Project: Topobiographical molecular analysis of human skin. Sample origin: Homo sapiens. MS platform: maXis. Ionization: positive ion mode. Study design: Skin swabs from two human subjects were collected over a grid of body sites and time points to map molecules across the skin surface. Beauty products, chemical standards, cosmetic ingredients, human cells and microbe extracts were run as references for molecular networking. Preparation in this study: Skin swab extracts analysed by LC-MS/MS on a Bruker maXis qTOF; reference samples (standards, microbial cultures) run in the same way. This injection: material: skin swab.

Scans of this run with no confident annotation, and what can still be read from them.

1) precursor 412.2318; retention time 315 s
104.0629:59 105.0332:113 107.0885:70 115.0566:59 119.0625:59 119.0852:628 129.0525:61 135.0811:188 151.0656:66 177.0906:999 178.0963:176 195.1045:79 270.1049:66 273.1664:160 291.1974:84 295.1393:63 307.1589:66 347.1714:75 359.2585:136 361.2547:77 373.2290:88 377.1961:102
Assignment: Tentative composition C21H34NO7+. A better scan would help confirm this. Estimated probability 0.76.
Peak formulas, by exact mass: 105.0332 C7H5O+; 119.0852 C9H11+; 129.0525 C6H9O3+; 135.0811 C9H11O+; 177.0906 C11H13O2+; 273.1664 C14H25O5+; 377.1961 C21H29O6+ loss of H2O + NH3

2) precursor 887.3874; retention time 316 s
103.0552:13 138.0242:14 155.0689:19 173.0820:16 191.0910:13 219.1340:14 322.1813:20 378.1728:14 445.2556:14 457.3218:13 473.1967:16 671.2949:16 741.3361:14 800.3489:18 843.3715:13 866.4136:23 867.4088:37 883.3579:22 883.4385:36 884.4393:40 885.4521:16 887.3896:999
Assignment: Ion formula C40H64NaO20+; adduct and structure open. Another ion of the same compound would help confirm this.

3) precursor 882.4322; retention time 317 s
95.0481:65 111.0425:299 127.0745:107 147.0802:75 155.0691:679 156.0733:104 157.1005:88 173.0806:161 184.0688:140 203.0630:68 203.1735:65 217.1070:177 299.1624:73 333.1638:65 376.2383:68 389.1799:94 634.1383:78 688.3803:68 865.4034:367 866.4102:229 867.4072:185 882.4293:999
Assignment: Tentative composition C40H68NO20+. A better scan would help confirm this. Estimated probability 0.88.
Peak formulas, by exact mass: 95.0481 C6H7O+; 111.0425 C6H7O2+; 127.0745 C7H11O2+; 147.0802 C10H11O+; 155.0691 C8H11O3+; 157.1005 C12H13+; 173.0806 C8H13O4+; 217.1070 C10H17O5+; 299.1624 C19H23O3+; 333.1638 C26H21+; 389.1799 C18H29O9+; 688.3803 C34H58NO13+; 865.4034 C40H65O20+ loss of NH3; 882.4293 C40H68NO20+ precursor

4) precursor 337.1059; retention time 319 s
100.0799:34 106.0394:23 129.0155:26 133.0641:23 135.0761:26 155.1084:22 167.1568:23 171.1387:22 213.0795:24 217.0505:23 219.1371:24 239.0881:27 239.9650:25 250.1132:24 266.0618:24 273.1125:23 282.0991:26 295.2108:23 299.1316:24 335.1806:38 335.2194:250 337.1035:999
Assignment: Tentative composition C18H18NaO5+. Another ion of the same compound would help confirm this.

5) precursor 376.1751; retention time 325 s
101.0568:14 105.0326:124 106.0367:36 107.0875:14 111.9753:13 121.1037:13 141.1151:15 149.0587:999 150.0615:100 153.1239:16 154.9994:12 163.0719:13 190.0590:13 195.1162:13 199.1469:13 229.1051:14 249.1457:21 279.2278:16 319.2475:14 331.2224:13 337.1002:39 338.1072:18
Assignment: Likely Triethylene glycol dibenzoate, O=C(OCCOCCOCCOC(=O)c1ccccc1)c1ccccc1 (C20H22O6, [M+NH4]+). A better scan would help confirm this. Estimated probability 0.77.
Ranked candidates for C20H22O6 [M+NH4]+: Triethylene glycol dibenzoate, O=C(OCCOCCOCCOC(=O)c1ccccc1)c1ccccc1: 0.77; none of these: 0.23
Peak formulas, by exact mass: 105.0326 C7H5O+ benzoyl; 149.0587 C9H9O2+

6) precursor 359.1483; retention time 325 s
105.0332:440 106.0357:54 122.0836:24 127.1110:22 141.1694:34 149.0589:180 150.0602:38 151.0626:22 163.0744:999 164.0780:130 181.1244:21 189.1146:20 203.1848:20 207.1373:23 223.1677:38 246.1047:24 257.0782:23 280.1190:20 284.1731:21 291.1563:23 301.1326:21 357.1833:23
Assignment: Ion C20H23O6+, likely [M+H]+ of C20H22O6; structure open. A better scan would help confirm this. Estimated probability 0.71.
Ranked candidates for C20H22O6 [M+H]+: Triethylene glycol dibenzoate, O=C(OCCOCCOCCOC(=O)c1ccccc1)c1ccccc1: 0.12; none of these: 0.88
Peak formulas, by exact mass: 105.0332 C7H5O+; 149.0589 C9H9O2+; 163.0744 C10H11O2+

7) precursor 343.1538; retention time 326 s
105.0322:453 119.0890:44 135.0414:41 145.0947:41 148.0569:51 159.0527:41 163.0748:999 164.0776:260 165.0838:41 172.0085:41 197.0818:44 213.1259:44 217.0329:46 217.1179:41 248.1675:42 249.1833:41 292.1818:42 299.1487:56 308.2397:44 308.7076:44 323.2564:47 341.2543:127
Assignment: [M+H]+ of C20H22O5; probably Di(propylene glycol) dibenzoate, CC(COCC(C)OC(=O)c1ccccc1)OC(=O)c1ccccc1 or a near isomer. Estimated probability 0.75.
Ranked candidates for C20H22O5 [M+H]+: Di(propylene glycol) dibenzoate, CC(COCC(C)OC(=O)c1ccccc1)OC(=O)c1ccccc1: 0.43; 2-(2-benzoyloxypropoxy)propyl benzoate, CC(COC(=O)c1ccccc1)OCC(C)OC(=O)c1ccccc1: 0.08; 3-(3-benzoyloxypropoxy)propyl benzoate, O=C(OCCCOCCCOC(=O)c1ccccc1)c1ccccc1: 0.06; none of these: 0.43
Peak formulas, by exact mass: 105.0322 C7H5O+; 135.0414 C8H7O2+; 163.0748 C10H11O2+; 197.0818 C10H13O4+; 213.1259 C15H17O+

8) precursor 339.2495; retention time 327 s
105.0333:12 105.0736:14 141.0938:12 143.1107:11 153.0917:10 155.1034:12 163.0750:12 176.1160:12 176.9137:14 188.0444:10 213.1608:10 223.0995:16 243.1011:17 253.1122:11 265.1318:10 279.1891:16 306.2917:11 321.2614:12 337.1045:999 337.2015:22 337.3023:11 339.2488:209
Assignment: Tentative composition C18H36NaO4+. A better scan would help confirm this. Much of the strong signal is not assigned to this ion.

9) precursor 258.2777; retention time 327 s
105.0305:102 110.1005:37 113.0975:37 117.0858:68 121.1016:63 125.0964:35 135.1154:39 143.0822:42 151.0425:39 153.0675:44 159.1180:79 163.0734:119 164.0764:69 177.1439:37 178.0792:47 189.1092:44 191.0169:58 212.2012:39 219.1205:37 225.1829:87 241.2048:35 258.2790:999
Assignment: Tentative composition C16H36NO+. A better scan would help confirm this.

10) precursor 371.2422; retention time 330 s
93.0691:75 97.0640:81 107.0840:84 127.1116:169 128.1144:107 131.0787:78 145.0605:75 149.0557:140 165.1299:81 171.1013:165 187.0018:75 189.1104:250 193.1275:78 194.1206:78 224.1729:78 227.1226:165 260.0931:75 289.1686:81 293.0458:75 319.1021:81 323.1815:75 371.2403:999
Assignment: Tentative composition C20H35O6+. A better scan would help confirm this.

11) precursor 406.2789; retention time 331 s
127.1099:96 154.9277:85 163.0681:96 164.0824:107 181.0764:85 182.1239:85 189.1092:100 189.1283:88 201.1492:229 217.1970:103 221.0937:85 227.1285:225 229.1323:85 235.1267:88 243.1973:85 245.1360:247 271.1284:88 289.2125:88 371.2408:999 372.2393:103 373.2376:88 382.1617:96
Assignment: Tentative composition C20H40NO7+.
Peak formulas, by exact mass: 127.1099 C8H15O+; 189.1092 C9H17O4+; 189.1283 C13H17O+; 201.1492 C11H21O3+; 245.1360 C12H21O5+; 289.2125 C19H29O2+; 371.2408 C20H35O6+ loss of H2O + NH3; 372.2393 C19H34NO6+ loss of CH6O

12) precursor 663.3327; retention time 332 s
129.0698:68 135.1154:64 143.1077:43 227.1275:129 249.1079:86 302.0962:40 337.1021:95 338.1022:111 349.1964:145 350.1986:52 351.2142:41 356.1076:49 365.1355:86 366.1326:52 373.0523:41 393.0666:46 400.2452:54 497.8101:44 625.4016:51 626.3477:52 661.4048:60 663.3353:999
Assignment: Ion C33H52NaO12+, likely [M+Na]+ of C33H52O12; structure open. Another ion of the same compound would help confirm this. Estimated probability 0.83.
Peak formulas, by exact mass: 129.0698 C10H9+; 143.1077 C8H15O2+; 227.1275 C12H19O4+; 365.1355 C13H26NaO10+; 663.3353 C33H52NaO12+ precursor

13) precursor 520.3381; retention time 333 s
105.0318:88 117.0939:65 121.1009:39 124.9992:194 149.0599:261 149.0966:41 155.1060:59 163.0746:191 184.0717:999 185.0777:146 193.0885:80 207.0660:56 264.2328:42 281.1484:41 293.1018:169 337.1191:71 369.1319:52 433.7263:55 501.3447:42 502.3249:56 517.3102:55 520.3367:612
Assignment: Tentatively the lipid LPC 18:2 (C26H50NO7P, [M+H]+). Estimated probability 0.58.
Peak formulas, by exact mass: 105.0318 C7H5O+; 124.9992 C2H6O4P+; 149.0599 C9H9O2+; 149.0966 C10H13O+; 155.1060 C9H15O2+; 163.0746 C10H11O2+; 184.0717 C5H15NO4P+; 264.2328 C17H30NO+; 281.1484 C12H26O5P+; 502.3249 C26H49NO6P+ loss of H2O; 520.3367 C26H51NO7P+ precursor

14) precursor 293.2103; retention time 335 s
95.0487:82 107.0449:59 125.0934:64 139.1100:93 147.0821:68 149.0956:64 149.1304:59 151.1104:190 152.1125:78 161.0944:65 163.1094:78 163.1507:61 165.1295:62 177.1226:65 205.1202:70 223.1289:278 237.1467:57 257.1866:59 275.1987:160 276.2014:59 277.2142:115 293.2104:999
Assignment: Tentative composition C18H29O3+. A better scan would help confirm this.

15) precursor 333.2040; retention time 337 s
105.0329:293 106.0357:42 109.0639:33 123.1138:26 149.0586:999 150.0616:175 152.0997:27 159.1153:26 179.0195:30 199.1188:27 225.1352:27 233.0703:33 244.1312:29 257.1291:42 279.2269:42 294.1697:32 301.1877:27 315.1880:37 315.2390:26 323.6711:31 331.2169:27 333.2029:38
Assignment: Tentative composition C20H29O4+. A better scan would help confirm this. Estimated probability 0.77.
Peak formulas, by exact mass: 105.0329 C7H5O+; 149.0586 C9H9O2+; 333.2029 C20H29O4+ precursor

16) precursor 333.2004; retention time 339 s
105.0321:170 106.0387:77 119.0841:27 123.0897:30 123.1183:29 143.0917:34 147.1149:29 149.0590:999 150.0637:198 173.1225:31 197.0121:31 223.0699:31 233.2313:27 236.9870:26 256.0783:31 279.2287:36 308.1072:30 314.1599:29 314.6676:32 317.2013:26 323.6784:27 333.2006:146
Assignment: Tentative composition C18H30NaO4+. Another ion of the same compound would help confirm this. Estimated probability 0.71.
Peak formulas, by exact mass: 149.0590 C9H9O2+; 333.2006 C18H30NaO4+ precursor

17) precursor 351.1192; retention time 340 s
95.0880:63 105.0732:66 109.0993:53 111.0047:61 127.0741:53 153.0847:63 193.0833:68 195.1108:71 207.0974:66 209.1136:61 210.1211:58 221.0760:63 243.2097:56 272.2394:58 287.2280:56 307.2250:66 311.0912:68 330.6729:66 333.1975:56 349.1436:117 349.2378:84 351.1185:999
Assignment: Ion formula C19H20NaO5+; adduct and structure open. Another ion of the same compound would help confirm this.

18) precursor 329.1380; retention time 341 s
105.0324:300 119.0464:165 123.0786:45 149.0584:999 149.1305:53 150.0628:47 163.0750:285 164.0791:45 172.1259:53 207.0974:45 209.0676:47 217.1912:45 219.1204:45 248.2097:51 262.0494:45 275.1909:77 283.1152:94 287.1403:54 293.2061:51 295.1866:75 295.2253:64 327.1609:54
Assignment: Ion C19H21O5+, likely [M+H]+ of C19H20O5; structure open. Estimated probability 0.88.
Peak formulas, by exact mass: 105.0324 C7H5O+; 123.0786 C8H11O+; 149.0584 C9H9O2+; 149.1305 C11H17+; 163.0750 C10H11O2+

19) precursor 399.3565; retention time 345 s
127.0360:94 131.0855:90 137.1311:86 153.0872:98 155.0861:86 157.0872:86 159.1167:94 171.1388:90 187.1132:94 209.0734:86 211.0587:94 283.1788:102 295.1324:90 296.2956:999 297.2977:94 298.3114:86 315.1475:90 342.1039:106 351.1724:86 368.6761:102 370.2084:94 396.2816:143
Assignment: Tentative composition C23H47N2O3+. Estimated probability 0.63.
Ranked candidates for C23H46N2O3 [M+H]+: pendecamaine, CCCCCCCCCCCCCCCC(=O)NCCC[N+](C)(C)CC(=O)[O-]: 0.47; none of these: 0.53
Peak formulas, by exact mass: 131.0855 C10H11+; 137.1311 C10H17+; 155.0861 C12H11+; 159.1167 C12H15+; 171.1388 C10H19O2+; 296.2956 C19H38NO+; 298.3114 C19H40NO+

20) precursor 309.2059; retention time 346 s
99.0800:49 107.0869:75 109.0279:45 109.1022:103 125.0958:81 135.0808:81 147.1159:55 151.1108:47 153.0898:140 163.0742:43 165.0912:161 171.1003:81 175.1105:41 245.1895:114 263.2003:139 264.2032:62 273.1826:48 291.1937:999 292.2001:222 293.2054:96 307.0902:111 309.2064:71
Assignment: Tentatively the lipid FA 18:4;O2 (C18H28O4, [M+H]+). Estimated probability 0.56.
Peak formulas, by exact mass: 99.0800 C6H11O+; 109.0279 C6H5O2+; 109.1022 C8H13+; 125.0958 C8H13O+; 135.0808 C9H11O+; 147.1159 C11H15+; 151.1108 C10H15O+; 153.0898 C9H13O2+; 163.0742 C10H11O2+; 165.0912 C10H13O2+; 171.1003 C9H15O3+; 175.1105 C12H15O+; 245.1895 C17H25O+ loss of CH2O2 + H2O; 263.2003 C17H27O2+ loss of CH2O2; 273.1826 C18H25O2+ loss of 2 H2O; 291.1937 C18H27O3+ loss of H2O; 309.2064 C18H29O4+ precursor

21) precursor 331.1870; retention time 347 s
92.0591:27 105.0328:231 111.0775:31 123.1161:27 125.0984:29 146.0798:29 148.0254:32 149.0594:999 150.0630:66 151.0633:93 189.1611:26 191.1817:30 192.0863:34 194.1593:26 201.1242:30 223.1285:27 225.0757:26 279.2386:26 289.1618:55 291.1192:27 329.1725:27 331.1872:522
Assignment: Tentative composition C18H28NaO4+. A better scan would help confirm this. Estimated probability 0.68.
Ranked candidates for C18H28O4 [M+Na]+: 2-(2-heptoxyethoxy)ethyl benzoate, CCCCCCCOCCOCCOC(=O)c1ccccc1: 0.24; none of these: 0.76
Peak formulas, by exact mass: 105.0328 C7H5O+; 149.0594 C9H9O2+; 331.1872 C18H28NaO4+ precursor

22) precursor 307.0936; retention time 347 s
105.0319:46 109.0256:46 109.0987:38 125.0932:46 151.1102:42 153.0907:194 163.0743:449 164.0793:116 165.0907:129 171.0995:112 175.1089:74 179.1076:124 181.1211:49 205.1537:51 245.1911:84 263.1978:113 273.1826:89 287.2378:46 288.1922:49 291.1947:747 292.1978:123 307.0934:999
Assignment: Tentative composition C17H16NaO4+.
